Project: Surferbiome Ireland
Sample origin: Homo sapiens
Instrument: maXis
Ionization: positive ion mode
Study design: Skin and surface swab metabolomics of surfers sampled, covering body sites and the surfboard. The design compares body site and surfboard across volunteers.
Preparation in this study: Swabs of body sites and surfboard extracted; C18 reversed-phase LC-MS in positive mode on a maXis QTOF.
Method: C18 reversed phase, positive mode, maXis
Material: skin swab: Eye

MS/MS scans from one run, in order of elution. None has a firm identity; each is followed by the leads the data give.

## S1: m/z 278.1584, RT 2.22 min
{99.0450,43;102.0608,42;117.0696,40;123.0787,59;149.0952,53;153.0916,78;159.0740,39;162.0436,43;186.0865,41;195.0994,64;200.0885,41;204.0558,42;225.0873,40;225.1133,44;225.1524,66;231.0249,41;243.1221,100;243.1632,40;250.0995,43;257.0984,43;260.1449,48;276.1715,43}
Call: Tentative composition C12H24NO6+. Another ion of the same compound would help confirm this. Some main peaks are unassigned, so the spectrum may be mixed.

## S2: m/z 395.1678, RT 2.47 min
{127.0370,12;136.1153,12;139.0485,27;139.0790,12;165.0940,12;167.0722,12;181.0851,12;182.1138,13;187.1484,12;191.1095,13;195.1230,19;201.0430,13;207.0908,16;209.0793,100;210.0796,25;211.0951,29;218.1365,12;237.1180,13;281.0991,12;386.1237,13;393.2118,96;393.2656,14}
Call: Tentative composition C18H28NaO8+. This scan alone may not settle the call. Some main peaks are unassigned, so the spectrum may be mixed.

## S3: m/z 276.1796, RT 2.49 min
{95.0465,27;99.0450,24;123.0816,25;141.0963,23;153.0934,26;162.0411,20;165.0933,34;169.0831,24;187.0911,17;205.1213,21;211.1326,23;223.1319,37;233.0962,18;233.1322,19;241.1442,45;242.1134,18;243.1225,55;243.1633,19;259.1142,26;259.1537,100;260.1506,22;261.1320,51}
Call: Tentative composition C13H26NO5+. This scan alone may not settle the call. Some main peaks are unassigned, so the spectrum may be mixed.

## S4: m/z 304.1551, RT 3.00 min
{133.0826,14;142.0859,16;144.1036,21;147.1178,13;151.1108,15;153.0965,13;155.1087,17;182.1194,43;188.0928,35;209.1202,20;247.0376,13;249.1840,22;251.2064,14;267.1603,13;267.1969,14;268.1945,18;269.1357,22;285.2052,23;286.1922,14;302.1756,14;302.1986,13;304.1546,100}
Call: Likely formula C17H21NO4 ([M+H]+, ion C17H22NO4+). Some main peaks are unassigned, so the spectrum may be mixed.

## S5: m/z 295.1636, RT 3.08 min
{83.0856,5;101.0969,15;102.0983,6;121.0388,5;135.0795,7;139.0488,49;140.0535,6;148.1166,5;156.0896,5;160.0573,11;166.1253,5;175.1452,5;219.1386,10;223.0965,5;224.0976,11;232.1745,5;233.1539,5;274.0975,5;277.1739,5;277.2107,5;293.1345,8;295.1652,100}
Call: Tentative composition C15H23N2O4+. This scan alone may not settle the call.

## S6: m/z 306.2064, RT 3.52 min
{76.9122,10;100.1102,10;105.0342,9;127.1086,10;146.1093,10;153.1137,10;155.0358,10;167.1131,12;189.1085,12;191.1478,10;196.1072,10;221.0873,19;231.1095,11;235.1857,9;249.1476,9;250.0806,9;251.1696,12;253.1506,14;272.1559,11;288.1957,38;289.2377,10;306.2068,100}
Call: Tentative composition C18H28NO3+.

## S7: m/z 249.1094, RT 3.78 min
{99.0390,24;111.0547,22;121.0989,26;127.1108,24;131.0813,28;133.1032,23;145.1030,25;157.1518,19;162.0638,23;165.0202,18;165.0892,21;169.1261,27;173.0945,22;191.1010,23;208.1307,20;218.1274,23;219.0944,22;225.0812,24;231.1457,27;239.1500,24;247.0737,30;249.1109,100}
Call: Tentative composition C12H18NaO4+. This scan alone may not settle the call. Some main peaks are unassigned, so the spectrum may be mixed.

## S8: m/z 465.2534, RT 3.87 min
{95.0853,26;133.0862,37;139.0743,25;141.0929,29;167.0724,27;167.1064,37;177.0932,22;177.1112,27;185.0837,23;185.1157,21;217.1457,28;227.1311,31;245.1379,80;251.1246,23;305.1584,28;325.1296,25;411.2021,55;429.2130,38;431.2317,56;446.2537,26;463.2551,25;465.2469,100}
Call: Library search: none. Formula: undetermined. Small ions: 133.0862 C6H13O3+, 95.0853 C7H11+.

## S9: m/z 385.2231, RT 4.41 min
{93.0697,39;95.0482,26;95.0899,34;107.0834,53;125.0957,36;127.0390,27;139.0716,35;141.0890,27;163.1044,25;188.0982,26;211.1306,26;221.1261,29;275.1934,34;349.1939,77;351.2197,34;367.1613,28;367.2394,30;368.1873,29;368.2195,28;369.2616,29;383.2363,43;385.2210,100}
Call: Tentative composition C20H33O7+. This scan alone may not settle the call. Some main peaks are unassigned, so the spectrum may be mixed.

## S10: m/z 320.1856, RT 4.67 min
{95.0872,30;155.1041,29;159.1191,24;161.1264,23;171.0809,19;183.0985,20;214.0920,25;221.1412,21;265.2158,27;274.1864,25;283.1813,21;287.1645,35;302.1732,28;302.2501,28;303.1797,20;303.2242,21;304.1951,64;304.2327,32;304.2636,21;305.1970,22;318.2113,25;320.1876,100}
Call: Tentative composition C18H26NO4+. This scan alone may not settle the call. Some main peaks are unassigned, so the spectrum may be mixed.

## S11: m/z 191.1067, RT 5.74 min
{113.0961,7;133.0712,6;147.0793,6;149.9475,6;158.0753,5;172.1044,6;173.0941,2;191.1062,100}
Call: Ion formula C12H15O2+; adduct and structure open.

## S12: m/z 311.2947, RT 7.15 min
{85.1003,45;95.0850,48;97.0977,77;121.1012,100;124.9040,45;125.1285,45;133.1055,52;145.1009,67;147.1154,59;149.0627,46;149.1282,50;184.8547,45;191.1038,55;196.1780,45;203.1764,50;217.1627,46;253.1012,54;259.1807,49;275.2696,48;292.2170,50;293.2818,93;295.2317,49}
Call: Ion formula C20H39O2+; adduct and structure open. Some main peaks are unassigned, so the spectrum may be mixed.

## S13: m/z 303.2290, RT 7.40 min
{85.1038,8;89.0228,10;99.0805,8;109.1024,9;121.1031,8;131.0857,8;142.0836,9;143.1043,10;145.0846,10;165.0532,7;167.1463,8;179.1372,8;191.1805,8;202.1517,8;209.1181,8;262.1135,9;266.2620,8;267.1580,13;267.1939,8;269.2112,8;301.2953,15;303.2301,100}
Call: Ion formula C18H32NaO2+; adduct and structure open. Another ion of the same compound would help confirm this.
